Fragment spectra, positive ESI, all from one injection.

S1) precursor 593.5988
strong (>30%): 310.310 [C20H40NO+]
medium (5-30%): 309.328 311.315 327.336 [C20H43N2O+] 328.341 368.952 593.596 [C38H77N2O2+ (precursor)]
weak (<5%): 90.977 173.989 218.920 226.956 386.948 436.946
Ion formula probably C38H77N2O2+. This scan alone may not settle the call. Estimated probability 0.71. RT = 11.8 min.
Ranked candidates for C38H76N2O2 [M+H]+: CCCCCCCCCCCCCCCCCC(=O)NCCNC(=O)CCCCCCCCCCCCCCCCC: 27%; CC(C)CCCCCCCCCCCCCCC(=O)NCCNC(=O)CCCCCCCCCCCCCCC(C)C: 7%; something else: 66%

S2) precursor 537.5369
strong (>30%): 282.280 [C18H36NO+]
medium (5-30%): 281.294 [C18H37N2+] 283.283 299.306 [C18H39N2O+] 300.309
weak (<5%): 284.282 537.532 [C34H69N2O2+ (precursor)]
[M+H]+ of C34H68N2O2; a weak lead is N-[2-(hexadecanoylamino)ethyl]hexadecanamide, CCCCCCCCCCCCCCCC(=O)NCCNC(=O)CCCCCCCCCCCCCCC or something close to it. Estimated probability 0.68. RT = 11.9 min.
Ranked candidates for C34H68N2O2 [M+H]+: N-[2-(hexadecanoylamino)ethyl]hexadecanamide, CCCCCCCCCCCCCCCC(=O)NCCNC(=O)CCCCCCCCCCCCCCC: 68%; something else: 32%

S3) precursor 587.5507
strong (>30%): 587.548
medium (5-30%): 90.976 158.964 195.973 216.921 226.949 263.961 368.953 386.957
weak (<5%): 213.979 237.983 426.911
The ion is C36H72N2NaO2+. Another ion of the same compound would help confirm this. RT = 13.0 min

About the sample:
Source given for the study: food metagenome
MS platform: maXis
Study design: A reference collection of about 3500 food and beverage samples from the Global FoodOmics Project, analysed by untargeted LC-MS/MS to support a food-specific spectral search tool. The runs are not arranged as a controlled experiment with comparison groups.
Material: food and beverage
Method: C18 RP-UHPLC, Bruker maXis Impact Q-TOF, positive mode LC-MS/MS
Extract: ethanol
Study: Global Foodomics dataset 3500
Tags: food
